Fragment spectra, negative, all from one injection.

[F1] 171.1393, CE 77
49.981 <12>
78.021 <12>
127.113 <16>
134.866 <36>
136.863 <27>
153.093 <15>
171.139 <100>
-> Ion C10H19O2-, likely [M-H]- of C10H20O2; structure open. The spectrum may be mixed. Elutes at 70 s.

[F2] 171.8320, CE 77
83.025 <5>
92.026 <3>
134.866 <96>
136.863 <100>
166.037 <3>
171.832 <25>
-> Likely inorganic or metal-containing ion. A better scan would help confirm this. Elutes at 70 s.

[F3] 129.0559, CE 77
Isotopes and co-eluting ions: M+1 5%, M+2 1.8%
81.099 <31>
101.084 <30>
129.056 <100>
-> The ion is C6H9O3-. A better scan would help confirm this. Elutes at 70 s.

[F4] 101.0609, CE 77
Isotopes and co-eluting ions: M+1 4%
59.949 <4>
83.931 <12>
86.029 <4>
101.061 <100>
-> The ion is C5H9O2-. Elutes at 71 s.

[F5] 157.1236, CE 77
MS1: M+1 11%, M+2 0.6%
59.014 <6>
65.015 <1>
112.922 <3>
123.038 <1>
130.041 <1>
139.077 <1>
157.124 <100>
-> Ion C9H17O2-, likely [M-H]- of C9H18O2; structure open. Elutes at 71 s.

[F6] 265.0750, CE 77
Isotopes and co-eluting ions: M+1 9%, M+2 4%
59.014 <58> C2H3O2-
71.935 <12>
79.957 <29>
96.960 <100> HO4S-
221.094 <13>
-> Ion formula probably C10H17O6S-. Elutes at 71 s.

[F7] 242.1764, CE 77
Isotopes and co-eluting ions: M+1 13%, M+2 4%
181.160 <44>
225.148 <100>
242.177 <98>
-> The ion is C13H24NO3-. A better scan would help confirm this. Elutes at 70 s.

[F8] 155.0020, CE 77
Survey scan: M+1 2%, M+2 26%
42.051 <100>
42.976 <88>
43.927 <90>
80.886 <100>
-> Likely inorganic or metal-containing ion. Elutes at 70 s.

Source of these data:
Instrument: Thermo Orbitrap Exploris 240
Sample: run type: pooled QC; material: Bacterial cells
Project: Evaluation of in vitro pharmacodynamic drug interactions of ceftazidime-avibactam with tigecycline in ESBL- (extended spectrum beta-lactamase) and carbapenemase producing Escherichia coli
